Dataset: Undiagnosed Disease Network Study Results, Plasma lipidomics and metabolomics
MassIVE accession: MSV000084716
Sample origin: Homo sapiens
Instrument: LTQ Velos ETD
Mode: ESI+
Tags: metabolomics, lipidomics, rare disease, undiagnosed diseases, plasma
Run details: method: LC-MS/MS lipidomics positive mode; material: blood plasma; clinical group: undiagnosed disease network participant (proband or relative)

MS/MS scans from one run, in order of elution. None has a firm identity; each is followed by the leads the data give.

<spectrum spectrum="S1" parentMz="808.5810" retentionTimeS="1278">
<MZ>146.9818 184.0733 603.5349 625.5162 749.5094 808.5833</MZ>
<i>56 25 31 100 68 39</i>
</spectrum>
Ion formula probably C44H84NNaO8P+. Class: Glycerophospholipids.
Peak assignments: 808.5833 = precursor; 749.5094 = C41H75NaO8P+ (loss of C3H9N); 603.5349 = C39H71O4+; 146.9818 = C2H5NaO4P+

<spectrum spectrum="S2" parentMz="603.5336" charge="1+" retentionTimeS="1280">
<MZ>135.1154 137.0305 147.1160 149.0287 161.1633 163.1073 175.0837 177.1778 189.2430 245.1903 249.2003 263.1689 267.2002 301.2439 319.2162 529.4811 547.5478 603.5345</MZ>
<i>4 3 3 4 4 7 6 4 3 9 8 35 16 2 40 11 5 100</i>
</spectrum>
Composition C39H71O4+; not identified further. A better scan would help confirm this.

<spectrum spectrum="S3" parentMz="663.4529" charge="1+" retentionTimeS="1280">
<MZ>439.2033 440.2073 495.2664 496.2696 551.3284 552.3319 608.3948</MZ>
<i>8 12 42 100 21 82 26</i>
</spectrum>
[M+H]+ of C42H63O4P, probably Tris(2,4-di-tert-butylphenyl)phosphate, CC(C)(C)c1ccc(OP(=O)(Oc2ccc(C(C)(C)C)cc2C(C)(C)C)Oc2ccc(C(C)(C)C)cc2C(C)(C)C)c(C(C)(C)C)c1.

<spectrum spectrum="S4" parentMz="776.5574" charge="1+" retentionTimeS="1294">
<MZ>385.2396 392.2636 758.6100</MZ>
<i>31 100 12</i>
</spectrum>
Ion formula probably C45H79NO7P+. A better scan would help confirm this.

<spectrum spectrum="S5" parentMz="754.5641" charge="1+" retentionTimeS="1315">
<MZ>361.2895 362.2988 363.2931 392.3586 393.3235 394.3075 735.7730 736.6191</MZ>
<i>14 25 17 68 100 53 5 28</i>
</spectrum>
Ion formula probably C43H79NO7P+. What was isolated is the M+2 isotope of that ion.

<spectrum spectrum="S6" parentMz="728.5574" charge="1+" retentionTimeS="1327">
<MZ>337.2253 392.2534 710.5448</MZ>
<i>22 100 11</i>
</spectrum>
Ion formula probably C41H79NO7P+. A better scan would help confirm this.

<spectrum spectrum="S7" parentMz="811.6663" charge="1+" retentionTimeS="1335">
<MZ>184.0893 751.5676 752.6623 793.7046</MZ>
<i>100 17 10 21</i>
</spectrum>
Probably SM 42:3;O2, C47H91N2O6P, as [M+H]+. A better scan would help confirm this.

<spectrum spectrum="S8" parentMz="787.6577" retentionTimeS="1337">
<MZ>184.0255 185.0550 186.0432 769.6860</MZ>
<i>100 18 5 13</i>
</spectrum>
Ion formula probably C45H90N2O6P+. What was isolated is the M+2 isotope of that ion.

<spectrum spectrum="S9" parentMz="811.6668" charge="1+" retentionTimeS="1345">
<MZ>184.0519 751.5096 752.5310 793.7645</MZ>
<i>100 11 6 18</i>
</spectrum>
A weak lead: SM 42:3;O2, C47H91N2O6P, [M+H]+.

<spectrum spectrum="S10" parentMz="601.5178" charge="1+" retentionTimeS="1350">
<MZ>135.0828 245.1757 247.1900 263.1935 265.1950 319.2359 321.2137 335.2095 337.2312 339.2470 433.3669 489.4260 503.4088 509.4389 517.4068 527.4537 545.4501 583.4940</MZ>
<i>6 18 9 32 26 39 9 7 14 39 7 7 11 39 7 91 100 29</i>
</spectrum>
Ion formula probably C39H69O4+. A better scan would help confirm this. Some main peaks are unassigned, so the spectrum may be mixed.

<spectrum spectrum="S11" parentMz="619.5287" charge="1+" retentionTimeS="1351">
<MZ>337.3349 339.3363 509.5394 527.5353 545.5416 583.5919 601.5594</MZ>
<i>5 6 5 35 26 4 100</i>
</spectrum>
Reads as inorganic or metal-containing ion.

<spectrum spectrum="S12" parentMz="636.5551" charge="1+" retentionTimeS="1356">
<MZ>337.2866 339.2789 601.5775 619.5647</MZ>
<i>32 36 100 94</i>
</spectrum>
Ion formula probably C39H74NO5+. A better scan would help confirm this. Some main peaks are unassigned, so the spectrum may be mixed.

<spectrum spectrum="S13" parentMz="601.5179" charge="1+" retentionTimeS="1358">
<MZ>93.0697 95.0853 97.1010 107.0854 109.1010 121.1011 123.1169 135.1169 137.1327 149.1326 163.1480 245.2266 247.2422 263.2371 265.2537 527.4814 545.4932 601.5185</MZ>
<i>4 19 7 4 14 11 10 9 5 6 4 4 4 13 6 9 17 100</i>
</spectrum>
Ion formula probably C39H69O4+.
Peak assignments: 601.5185 = precursor; 545.4932 = C36H65O3+ (loss of C3H4O); 527.4814 = C36H63O2+ (loss of C3H6O2); 265.2537 = C18H33O+; 263.2371 = C18H31O+; 247.2422 = C18H31+; 245.2266 = C18H29+; 163.1480 = C12H19+; 149.1326 = C11H17+; 137.1327 = C10H17+; 135.1169 = C10H15+; 123.1169 = C9H15+; 121.1011 = C9H13+; 109.1010 = C8H13+; 107.0854 = C8H11+; 97.1010 = C7H13+; 95.0853 = C7H11+; 93.0697 = C7H9+

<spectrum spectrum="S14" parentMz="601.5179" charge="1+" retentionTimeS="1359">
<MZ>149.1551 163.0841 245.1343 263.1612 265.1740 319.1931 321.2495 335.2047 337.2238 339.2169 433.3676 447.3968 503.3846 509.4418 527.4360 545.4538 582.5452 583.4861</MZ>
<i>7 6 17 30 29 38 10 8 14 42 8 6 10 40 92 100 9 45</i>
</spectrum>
Ion formula probably C39H69O4+.

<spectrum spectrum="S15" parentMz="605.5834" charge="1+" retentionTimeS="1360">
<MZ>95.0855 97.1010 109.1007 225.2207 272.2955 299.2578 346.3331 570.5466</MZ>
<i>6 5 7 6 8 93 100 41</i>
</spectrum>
Precursor loses H2O + NH3 to 570.5466. Low-mass fragments fit 109.1007 C8H13+, 95.0855 C7H11+. No formula scored well. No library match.

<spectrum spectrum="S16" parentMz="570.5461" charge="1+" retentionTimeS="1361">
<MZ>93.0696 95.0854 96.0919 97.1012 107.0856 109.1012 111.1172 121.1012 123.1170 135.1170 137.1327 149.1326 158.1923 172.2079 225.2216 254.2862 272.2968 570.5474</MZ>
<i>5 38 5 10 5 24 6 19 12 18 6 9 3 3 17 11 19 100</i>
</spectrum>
Ion formula probably C35H72NO4+. A better scan would help confirm this.
Peak assignments: 570.5474 = precursor; 225.2216 = C15H29O+; 149.1326 = C11H17+; 137.1327 = C10H17+; 135.1170 = C10H15+; 123.1170 = C9H15+; 121.1012 = C9H13+; 111.1172 = C8H15+; 109.1012 = C8H13+; 107.0856 = C8H11+; 97.1012 = C7H13+; 95.0854 = C7H11+; 93.0696 = C7H9+

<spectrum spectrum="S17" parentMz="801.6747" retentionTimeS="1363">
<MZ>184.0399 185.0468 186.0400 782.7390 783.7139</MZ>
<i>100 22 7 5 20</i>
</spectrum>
A weak lead: SM 41:2;O2, C46H91N2O6P, [M+H]+. What was isolated is the M+2 isotope of that ion.

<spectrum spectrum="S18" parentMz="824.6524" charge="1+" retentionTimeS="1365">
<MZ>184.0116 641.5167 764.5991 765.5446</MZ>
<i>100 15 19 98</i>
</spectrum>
Ion formula probably C48H91NO7P+. A better scan would help confirm this.

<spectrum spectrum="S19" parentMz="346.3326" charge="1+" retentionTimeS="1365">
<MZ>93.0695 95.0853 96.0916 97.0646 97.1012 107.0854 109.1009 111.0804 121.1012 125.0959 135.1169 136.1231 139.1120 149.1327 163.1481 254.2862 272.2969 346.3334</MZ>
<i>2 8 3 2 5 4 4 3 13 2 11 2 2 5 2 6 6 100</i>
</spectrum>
Low-mass fragments fit 139.1120 C9H15O+, 135.1169 C10H15+, 125.0959 C8H13O+, 121.1012 C9H13+, 111.0804 C7H11O+, 109.1009 C8H13+, 107.0854 C8H11+, 97.1012 C7H13+, 97.0646 C6H9O+, 95.0853 C7H11+, 93.0695 C7H9+. No formula scored well. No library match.

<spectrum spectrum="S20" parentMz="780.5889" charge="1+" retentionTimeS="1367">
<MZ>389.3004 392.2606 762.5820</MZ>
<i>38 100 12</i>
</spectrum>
Composition C45H83NO7P+; not identified further.

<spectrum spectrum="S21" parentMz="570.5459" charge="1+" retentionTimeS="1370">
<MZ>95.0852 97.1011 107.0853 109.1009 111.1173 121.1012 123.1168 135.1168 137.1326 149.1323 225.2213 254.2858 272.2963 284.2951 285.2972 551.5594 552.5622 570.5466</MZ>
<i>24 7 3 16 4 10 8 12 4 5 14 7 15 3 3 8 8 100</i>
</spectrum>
Ion formula probably C35H72NO4+. A better scan would help confirm this.
Peak assignments: 570.5466 = precursor; 284.2951 = C18H38NO+; 225.2213 = C15H29O+; 149.1323 = C11H17+; 137.1326 = C10H17+; 135.1168 = C10H15+; 123.1168 = C9H15+; 121.1012 = C9H13+; 111.1173 = C8H15+; 109.1009 = C8H13+; 107.0853 = C8H11+; 97.1011 = C7H13+; 95.0852 = C7H11+

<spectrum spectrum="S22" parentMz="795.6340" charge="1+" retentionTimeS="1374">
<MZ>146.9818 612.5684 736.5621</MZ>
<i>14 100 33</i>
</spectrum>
Ion C44H89N2NaO6P+, likely [M+Na]+ of C44H89N2O6P; structure open. Class: Sphingolipids.
Peak assignments: 736.5621 = C41H80NNaO6P+ (loss of C3H9N); 146.9818 = C2H5NaO4P+

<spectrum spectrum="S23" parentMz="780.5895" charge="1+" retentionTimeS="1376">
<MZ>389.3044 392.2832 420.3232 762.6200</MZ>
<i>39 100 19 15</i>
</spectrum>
Ion formula probably C45H83NO7P+. A better scan would help confirm this.
Peak assignments: 420.3232 = C22H47NO4P+; 389.3044 = C25H41O3+

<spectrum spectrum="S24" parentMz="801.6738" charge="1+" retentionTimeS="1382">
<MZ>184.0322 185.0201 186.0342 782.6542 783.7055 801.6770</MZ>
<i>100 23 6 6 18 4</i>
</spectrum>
Ion formula probably C46H92N2O6P+. What was isolated is the M+2 isotope of that ion.

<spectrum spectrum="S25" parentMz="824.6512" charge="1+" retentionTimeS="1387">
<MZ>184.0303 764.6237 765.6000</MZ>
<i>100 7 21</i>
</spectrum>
Ion C48H91NO7P+, likely [M+H]+ of C48H90NO7P; structure open. Class: Glycerophospholipids. A better scan would help confirm this.
Peak assignments: 765.6000 = C45H84NO6P+•
